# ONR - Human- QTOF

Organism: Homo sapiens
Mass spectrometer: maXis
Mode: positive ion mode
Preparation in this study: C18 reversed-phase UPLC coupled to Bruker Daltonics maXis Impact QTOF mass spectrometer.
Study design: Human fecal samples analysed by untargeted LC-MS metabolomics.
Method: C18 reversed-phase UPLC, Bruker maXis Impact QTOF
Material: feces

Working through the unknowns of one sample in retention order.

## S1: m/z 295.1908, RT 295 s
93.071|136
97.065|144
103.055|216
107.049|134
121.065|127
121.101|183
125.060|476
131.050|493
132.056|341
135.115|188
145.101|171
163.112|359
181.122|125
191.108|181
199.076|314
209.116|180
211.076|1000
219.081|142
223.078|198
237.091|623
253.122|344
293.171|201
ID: Ion formula C17H27O4+; adduct and structure open. This scan alone may not settle the call.

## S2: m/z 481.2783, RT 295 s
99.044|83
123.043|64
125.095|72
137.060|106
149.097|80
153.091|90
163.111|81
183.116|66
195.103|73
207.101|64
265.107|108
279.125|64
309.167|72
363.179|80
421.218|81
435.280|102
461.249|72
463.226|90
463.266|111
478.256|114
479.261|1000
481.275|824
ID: Fragments with one fitting formula: 137.060 C8H9O2+, 99.044 C5H7O2+.

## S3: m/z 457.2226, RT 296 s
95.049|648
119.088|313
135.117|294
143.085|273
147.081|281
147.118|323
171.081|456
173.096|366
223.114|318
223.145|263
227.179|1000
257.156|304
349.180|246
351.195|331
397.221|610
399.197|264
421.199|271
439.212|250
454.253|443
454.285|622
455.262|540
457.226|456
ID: Ion formula C26H33O7+; adduct and structure open.
